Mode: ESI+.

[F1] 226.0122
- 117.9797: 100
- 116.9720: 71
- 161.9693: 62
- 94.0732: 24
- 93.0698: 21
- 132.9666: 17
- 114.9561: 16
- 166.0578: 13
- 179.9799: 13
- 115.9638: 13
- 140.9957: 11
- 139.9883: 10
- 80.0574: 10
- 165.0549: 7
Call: Likely inorganic or metal-containing ion. Observed at 5.0 min.

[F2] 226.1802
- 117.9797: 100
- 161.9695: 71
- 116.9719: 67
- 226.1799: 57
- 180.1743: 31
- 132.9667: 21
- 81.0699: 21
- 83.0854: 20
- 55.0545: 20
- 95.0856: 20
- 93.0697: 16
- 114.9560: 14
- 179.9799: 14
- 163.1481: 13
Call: Tentative composition C13H24NO2+. Some main peaks are unassigned, so the spectrum may be mixed. Observed at 5.4 min.

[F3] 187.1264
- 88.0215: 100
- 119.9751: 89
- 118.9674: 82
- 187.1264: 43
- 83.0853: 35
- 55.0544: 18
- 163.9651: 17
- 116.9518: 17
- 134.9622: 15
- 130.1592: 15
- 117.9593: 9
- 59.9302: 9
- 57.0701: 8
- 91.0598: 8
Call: Tentative composition C9H19N2S+. The call may need more than this one scan. Observed at 5.1 min.

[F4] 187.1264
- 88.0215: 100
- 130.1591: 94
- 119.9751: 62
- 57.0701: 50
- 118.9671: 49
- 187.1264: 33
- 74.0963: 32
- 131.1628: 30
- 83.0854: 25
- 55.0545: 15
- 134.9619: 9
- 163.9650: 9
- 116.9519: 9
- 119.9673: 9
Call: Ion formula C9H19N2S+; adduct and structure open. This scan alone may not settle the call. Observed at 4.7 min.

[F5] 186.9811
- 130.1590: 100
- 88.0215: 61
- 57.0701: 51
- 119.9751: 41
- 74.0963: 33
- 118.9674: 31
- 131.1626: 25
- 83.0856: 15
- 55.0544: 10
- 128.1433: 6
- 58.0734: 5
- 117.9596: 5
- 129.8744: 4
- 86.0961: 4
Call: Likely inorganic or metal-containing ion. This scan alone may not settle the call. Observed at 4.7 min.

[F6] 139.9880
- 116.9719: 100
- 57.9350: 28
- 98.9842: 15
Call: Likely inorganic or metal-containing ion. Observed at 4.8 min.

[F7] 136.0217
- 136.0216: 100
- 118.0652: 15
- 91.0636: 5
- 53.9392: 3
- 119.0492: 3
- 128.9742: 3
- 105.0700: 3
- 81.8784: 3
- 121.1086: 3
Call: Tentative composition C7H6NS+. This scan alone may not settle the call. Observed at 5.1 min.

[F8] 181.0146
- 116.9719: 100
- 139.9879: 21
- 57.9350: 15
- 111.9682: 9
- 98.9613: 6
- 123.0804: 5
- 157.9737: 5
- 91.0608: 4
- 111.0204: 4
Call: Likely inorganic or metal-containing ion. Observed at 4.9 min.

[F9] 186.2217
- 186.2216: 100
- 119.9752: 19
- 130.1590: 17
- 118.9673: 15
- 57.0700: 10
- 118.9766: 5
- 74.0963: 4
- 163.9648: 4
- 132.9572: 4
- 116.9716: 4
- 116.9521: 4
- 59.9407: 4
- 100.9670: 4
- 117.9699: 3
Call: Ion formula C12H28N+; adduct and structure open. Observed at 5.3 min.

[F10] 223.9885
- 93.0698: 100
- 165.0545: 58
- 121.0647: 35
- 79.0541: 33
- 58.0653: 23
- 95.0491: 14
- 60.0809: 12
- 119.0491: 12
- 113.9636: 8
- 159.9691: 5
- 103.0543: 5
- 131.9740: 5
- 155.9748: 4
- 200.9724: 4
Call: Likely inorganic or metal-containing ion. This scan alone may not settle the call. Observed at 5.2 min.

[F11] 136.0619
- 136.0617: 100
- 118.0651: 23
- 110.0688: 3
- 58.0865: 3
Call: Tentative composition C5H6N5+. Observed at 5.3 min.

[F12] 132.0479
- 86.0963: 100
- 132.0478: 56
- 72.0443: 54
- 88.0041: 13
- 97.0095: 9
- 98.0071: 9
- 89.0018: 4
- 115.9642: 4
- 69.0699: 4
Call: Ion formula C5H10NOS+; adduct and structure open. Possibly formed in the source. Some main peaks are unassigned, so the spectrum may be mixed. Observed at 5.1 min.

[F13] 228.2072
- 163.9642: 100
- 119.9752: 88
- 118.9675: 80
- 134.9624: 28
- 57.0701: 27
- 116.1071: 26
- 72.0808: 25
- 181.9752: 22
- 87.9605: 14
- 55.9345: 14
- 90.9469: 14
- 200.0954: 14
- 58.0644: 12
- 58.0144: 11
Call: Low-mass fragments fit 116.1071 C6H14NO+, 72.0808 C4H10N+, 57.0701 C4H9+. Formula: undetermined. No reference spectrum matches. Observed at 5.0 min.

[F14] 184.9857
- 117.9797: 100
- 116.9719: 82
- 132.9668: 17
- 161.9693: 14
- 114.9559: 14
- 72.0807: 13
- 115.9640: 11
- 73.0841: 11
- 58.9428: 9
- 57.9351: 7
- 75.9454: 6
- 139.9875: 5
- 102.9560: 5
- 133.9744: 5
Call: Likely inorganic or metal-containing ion. Observed at 5.0 min.

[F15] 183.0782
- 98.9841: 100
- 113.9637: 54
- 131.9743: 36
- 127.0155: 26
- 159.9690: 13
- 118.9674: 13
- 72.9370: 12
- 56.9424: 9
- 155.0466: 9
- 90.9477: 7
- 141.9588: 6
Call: Ion formula C6H16O4P+; adduct and structure open. This scan alone may not settle the call. Some main peaks are unassigned, so the spectrum may be mixed. Observed at 4.8 min.

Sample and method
Instrument: Q Exactive
Run type: blank
Dataset: BAAT knockout mouse metabolome
